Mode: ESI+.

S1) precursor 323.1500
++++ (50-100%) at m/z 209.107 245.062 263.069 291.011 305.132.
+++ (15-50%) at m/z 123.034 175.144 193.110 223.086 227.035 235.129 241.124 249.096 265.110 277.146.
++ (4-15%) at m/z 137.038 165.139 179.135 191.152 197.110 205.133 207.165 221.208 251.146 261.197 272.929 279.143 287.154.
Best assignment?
Losses from the precursor: CH2O2 to 277.146. By mass alone: 165.139 C10H17N2+. RT = 159 s

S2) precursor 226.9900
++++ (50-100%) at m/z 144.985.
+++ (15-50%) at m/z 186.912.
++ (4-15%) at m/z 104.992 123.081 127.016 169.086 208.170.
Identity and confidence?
Likely inorganic or metal-containing ion. Confidence 0.80. RT = 161 s

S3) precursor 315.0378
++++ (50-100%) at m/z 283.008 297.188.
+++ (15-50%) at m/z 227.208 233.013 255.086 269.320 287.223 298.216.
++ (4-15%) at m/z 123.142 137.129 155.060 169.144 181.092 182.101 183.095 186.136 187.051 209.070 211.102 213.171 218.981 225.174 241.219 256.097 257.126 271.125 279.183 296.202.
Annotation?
Likely inorganic or metal-containing ion. This scan alone may not settle the call. Confidence 0.78. RT = 164 s

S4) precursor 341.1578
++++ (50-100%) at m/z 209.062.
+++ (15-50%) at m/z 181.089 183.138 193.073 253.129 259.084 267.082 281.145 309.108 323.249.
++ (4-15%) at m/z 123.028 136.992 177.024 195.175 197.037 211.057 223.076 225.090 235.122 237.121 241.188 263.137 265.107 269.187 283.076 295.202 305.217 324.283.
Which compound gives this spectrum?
Best ion formula, uncertain: C15H26NaO7+. This scan alone may not settle the call. RT = 166 s

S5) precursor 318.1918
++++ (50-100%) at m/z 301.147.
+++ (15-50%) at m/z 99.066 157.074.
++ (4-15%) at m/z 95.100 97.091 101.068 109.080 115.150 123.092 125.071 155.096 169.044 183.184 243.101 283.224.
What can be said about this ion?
Composition C15H28NO6+; not identified further. This scan alone may not settle the call. Much of the strong signal is not assigned to this ion. RT = 172 s

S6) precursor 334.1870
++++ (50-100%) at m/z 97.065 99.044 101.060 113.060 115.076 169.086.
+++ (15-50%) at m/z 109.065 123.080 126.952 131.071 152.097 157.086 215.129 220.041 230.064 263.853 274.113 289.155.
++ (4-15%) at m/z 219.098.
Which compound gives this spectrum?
C15H28NO7+; most likely C15H24O7 as [M+NH4]+. No structure assigned. This scan alone may not settle the call. Confidence 0.75. RT = 172 s.
Peak assignments: m/z 97.065 C6H9O+ | m/z 99.044 C5H7O2+ | m/z 101.060 C5H9O2+ | m/z 109.065 C7H9O+ | m/z 113.060 C6H9O2+ | m/z 115.076 C6H11O2+ | m/z 131.071 C6H11O3+ | m/z 157.086 C8H13O3+ | m/z 169.086 C9H13O3+ | m/z 215.129 C11H19O4+

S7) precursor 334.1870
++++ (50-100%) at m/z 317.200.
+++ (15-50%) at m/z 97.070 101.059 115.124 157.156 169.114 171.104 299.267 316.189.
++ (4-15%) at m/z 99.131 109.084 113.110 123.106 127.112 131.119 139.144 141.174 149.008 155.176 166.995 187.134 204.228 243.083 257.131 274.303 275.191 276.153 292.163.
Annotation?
Best ion formula, uncertain: C15H28NO7+. This scan alone may not settle the call. Much of the strong signal is not assigned to this ion. RT = 172 s

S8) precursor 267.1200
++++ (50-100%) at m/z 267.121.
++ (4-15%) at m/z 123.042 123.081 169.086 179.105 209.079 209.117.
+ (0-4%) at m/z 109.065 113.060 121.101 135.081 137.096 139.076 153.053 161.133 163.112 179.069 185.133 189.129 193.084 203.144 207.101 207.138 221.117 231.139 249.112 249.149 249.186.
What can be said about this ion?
C12H20NaO5+; most likely C12H20O5 as [M+Na]+. No structure assigned. This scan alone may not settle the call. Confidence 0.80. RT = 173 s.
Peak assignments: m/z 109.065 C7H9O+ | m/z 113.060 C6H9O2+ | m/z 121.101 C9H13+ | m/z 123.042 C5H8NaO2+ | m/z 123.081 C8H11O+ | m/z 135.081 C9H11O+ | m/z 137.096 C9H13O+ | m/z 139.076 C8H11O2+ | m/z 153.053 C6H10NaO3+ | m/z 163.112 C11H15O+ | m/z 169.086 C9H13O3+ (loss of C3H7NaO2) | m/z 179.069 C8H12NaO3+ (loss of C4H8O2) | m/z 179.105 C9H16NaO2+ (loss of C3H4O3) | m/z 193.084 C9H14NaO3+ (loss of C3H6O2) | m/z 209.079 C9H14NaO4+ (loss of C3H6O) | m/z 209.117 C12H17O3+ (loss of H3NaO2) | m/z 267.121 C12H20NaO5+ (precursor)

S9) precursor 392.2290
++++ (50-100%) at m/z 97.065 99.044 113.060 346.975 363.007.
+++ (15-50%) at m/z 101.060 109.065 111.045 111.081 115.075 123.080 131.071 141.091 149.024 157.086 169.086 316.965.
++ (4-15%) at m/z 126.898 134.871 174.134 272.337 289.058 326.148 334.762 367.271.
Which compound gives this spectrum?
Best ion formula, uncertain: C19H30N5O4+. This scan alone may not settle the call. Confidence 0.70. RT = 175 s.
Peak assignments: m/z 97.065 C6H9O+ | m/z 99.044 C5H7O2+ | m/z 101.060 C5H9O2+ | m/z 109.065 C7H9O+ | m/z 111.045 C6H7O2+ | m/z 111.081 C7H11O+ | m/z 113.060 C6H9O2+ | m/z 115.075 C6H11O2+ | m/z 123.080 C8H11O+ | m/z 131.071 C6H11O3+ | m/z 141.091 C8H13O2+ | m/z 149.024 C8H5O3+ | m/z 157.086 C8H13O3+ | m/z 169.086 C9H13O3+ | m/z 174.134 C6H16N5O+

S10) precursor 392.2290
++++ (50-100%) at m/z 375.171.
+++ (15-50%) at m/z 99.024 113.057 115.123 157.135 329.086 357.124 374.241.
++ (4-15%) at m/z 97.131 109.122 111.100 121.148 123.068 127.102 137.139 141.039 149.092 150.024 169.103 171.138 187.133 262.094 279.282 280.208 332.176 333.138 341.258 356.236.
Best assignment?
Best ion formula, uncertain: C19H30N5O4+. This scan alone may not settle the call. Much of the strong signal is not assigned to this ion. RT = 176 s

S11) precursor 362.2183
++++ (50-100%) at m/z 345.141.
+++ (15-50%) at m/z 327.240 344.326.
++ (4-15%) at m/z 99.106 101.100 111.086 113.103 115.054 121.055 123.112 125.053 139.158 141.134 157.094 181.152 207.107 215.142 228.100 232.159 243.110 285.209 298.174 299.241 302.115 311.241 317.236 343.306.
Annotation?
Best ion formula, uncertain: C17H32NO7+. This scan alone may not settle the call. Much of the strong signal is not assigned to this ion. RT = 176 s

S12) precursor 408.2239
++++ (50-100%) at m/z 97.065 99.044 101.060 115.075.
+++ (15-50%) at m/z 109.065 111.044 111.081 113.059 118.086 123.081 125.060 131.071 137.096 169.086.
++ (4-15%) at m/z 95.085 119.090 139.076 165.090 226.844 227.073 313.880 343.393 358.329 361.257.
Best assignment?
Ranked ion formulas (unconfirmed): C18H34NO9+, score 0.72; C19H38NO4S2+, score 0.13. If C18H34NO9+: main product ions: 169.086 C9H13O3+, 165.090 C10H13O2+, 139.076 C8H11O2+, 137.096 C9H13O+, 131.071 C6H11O3+, 125.060 C7H9O2+, 123.081 C8H11O+, 115.075 C6H11O2+, 113.059 C6H9O2+, 111.081 C7H11O+, 111.044 C6H7O2+, 109.065 C7H9O+, 101.060 C5H9O2+, 99.044 C5H7O2+, 97.065 C6H9O+, 95.085 C7H11+. RT = 177 s

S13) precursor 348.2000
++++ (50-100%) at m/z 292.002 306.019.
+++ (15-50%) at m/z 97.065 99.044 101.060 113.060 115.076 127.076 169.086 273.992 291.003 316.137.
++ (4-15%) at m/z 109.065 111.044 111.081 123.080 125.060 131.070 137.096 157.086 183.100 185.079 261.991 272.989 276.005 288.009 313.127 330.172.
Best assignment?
Best ion formula, uncertain: C16H30NO7+. RT = 179 s

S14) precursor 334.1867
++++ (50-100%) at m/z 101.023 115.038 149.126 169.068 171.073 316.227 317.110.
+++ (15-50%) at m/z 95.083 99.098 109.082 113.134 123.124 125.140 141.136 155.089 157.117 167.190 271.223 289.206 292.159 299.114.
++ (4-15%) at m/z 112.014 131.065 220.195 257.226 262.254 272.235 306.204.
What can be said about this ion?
Composition C15H28NO7+; not identified further. This scan alone may not settle the call. Much of the strong signal is not assigned to this ion. RT = 182 s

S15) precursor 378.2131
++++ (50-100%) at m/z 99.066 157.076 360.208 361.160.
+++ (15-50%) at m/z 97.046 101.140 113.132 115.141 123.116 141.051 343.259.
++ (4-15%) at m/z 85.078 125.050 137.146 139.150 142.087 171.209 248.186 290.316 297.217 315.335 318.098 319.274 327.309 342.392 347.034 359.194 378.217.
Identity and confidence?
By mass alone: 157.076 C10H9N2+, 142.087 C7H12NO2+, 113.132 C8H17+. RT = 182 s

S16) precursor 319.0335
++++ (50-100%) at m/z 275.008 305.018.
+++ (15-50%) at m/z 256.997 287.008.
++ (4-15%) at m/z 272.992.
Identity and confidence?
Losses from the precursor: CH4O to 287.008. Ranked ion formulas (unconfirmed): C8H15O11S+, score 0.86; C16H16BrO2+, score 0.08. If C8H15O11S+: assigned ions: 305.018 C7H13O11S+, 287.008 C7H11O10S+, 275.008 C6H11O10S+, 272.992 C6H9O10S+, 256.997 C6H9O9S+. RT = 183 s

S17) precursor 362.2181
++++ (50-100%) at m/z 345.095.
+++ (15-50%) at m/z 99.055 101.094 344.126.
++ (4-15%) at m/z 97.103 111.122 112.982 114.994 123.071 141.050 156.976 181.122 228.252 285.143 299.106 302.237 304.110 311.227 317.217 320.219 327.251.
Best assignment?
Composition C17H32NO7+; not identified further. This scan alone may not settle the call. Much of the strong signal is not assigned to this ion. RT = 185 s

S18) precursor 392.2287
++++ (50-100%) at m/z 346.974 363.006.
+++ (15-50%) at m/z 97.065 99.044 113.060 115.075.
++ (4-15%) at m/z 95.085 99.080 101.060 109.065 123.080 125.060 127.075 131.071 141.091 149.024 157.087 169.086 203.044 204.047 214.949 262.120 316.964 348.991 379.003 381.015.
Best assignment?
Best ion formula, uncertain: C19H30N5O4+. This scan alone may not settle the call. Much of the strong signal is not assigned to this ion. RT = 185 s

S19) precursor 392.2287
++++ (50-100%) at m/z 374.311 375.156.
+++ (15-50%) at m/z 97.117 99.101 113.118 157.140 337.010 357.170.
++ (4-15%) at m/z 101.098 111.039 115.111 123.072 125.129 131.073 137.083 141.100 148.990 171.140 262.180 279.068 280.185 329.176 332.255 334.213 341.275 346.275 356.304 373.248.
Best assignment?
Best ion formula, uncertain: C19H30N5O4+. This scan alone may not settle the call. Much of the strong signal is not assigned to this ion. RT = 185 s

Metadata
MS platform: LTQ Velos ETD
Run type: pooled QC
Method: LC-MS/MS lipidomics, positive mode
Project: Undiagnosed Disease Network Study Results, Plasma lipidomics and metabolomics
